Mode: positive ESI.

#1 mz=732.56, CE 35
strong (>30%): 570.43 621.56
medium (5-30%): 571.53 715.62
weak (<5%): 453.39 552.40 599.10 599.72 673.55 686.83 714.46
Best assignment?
Best ion formula, uncertain: C40H78NO10+. The call may need more than this one scan. RT 51.6 min.

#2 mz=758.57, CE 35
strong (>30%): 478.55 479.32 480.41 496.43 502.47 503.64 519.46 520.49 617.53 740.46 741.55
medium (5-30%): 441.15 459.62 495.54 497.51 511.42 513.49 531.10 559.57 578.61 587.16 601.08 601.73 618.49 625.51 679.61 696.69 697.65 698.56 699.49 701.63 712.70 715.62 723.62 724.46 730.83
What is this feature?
Best ion formula, uncertain: C42H81NO8P+. The call may need more than this one scan. RT 51.6 min.

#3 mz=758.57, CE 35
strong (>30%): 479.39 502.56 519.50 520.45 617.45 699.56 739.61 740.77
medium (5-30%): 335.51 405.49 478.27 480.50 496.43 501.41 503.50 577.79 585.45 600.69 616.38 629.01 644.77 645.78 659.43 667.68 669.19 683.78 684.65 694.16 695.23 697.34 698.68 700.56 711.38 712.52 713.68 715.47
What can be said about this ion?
Best ion formula, uncertain: C42H81NO8P+. The call may need more than this one scan. RT 51.6 min.

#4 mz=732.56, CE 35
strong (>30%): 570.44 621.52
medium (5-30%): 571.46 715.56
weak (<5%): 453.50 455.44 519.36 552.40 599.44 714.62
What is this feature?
Best ion formula, uncertain: C40H78NO10+. The call may need more than this one scan. RT 51.6 min.

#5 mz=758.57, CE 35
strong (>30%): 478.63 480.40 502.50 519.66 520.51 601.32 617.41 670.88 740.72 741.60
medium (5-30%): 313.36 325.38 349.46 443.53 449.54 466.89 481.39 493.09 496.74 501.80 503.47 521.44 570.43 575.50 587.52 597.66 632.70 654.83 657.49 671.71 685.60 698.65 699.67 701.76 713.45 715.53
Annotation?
Best ion formula, uncertain: C42H81NO8P+. The call may need more than this one scan. RT 51.6 min.

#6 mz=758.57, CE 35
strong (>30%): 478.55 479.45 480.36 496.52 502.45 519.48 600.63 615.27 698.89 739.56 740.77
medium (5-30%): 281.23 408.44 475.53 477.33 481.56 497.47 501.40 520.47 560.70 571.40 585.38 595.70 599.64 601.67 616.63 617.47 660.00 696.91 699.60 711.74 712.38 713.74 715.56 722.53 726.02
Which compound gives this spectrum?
Best ion formula, uncertain: C42H81NO8P+. The call may need more than this one scan. RT 51.6 min.

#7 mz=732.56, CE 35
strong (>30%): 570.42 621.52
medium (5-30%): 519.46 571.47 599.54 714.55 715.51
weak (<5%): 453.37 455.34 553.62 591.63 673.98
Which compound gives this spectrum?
Best ion formula, uncertain: C40H78NO10+. The call may need more than this one scan. Confidence 0.64. RT 51.7 min.

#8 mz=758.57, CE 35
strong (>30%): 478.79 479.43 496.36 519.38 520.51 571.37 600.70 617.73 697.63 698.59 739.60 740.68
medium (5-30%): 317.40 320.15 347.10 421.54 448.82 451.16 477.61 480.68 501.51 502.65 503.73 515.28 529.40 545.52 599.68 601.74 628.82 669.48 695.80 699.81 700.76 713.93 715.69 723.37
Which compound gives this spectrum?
Best ion formula, uncertain: C42H81NO8P+. The call may need more than this one scan. RT 51.7 min.

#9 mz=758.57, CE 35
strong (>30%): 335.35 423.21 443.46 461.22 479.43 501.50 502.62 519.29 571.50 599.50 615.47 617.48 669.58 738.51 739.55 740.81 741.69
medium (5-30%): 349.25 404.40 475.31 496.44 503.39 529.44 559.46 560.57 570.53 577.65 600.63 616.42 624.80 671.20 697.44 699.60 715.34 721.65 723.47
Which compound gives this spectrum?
Best ion formula, uncertain: C42H81NO8P+. The call may need more than this one scan. RT 51.7 min.

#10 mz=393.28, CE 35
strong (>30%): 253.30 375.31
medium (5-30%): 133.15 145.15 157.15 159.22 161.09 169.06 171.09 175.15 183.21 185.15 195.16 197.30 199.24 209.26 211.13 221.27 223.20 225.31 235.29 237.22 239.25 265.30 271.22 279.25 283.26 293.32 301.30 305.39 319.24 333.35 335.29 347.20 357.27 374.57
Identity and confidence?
Best ion formula, uncertain: C27H37O2+. The call may need more than this one scan. RT 51.8 min.

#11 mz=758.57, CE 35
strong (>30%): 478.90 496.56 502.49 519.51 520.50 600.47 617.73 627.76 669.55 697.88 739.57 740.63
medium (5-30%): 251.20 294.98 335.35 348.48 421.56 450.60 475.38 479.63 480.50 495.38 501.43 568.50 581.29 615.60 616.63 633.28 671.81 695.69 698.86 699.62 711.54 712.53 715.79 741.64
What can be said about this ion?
Best ion formula, uncertain: C42H81NO8P+. The call may need more than this one scan. RT 51.8 min.

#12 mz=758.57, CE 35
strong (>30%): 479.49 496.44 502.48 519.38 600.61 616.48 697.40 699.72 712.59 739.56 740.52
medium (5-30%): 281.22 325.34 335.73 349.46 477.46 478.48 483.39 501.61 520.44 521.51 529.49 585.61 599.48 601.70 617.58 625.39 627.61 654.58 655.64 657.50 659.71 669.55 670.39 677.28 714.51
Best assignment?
Best ion formula, uncertain: C42H81NO8P+. The call may need more than this one scan. RT 51.8 min.

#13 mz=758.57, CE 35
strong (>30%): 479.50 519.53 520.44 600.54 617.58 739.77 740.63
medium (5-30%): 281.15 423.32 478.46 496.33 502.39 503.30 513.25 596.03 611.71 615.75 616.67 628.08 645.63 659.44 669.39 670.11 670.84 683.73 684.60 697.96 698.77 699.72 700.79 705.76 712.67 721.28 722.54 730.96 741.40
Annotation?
Best ion formula, uncertain: C42H81NO8P+. The call may need more than this one scan. RT 51.9 min.

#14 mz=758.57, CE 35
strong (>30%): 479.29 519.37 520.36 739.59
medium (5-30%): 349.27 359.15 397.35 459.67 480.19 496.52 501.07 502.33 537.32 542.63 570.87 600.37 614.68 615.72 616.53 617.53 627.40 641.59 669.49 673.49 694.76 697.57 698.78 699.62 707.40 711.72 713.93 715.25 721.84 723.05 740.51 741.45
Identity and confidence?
Best ion formula, uncertain: C42H81NO8P+. The call may need more than this one scan. RT 51.9 min.

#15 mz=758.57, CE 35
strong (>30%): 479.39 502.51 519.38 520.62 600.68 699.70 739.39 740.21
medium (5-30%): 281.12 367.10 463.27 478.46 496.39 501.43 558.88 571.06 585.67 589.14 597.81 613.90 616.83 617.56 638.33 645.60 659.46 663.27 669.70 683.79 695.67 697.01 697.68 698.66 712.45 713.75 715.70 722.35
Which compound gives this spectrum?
Best ion formula, uncertain: C42H81NO8P+. The call may need more than this one scan. RT 51.9 min.

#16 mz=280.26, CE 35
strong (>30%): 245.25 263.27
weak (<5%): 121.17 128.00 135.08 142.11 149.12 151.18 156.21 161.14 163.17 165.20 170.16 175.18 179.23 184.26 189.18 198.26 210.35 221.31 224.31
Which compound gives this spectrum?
Best ion formula, uncertain: C18H34NO+. The call may need more than this one scan. RT 51.9 min.

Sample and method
Listed for the study as a whole: Medicago truncatula, blank sample
Acquired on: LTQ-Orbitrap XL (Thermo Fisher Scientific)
Sample metadata: organism: Medicago truncatula; tissue: shoot; treatment: 34S-labeled
Data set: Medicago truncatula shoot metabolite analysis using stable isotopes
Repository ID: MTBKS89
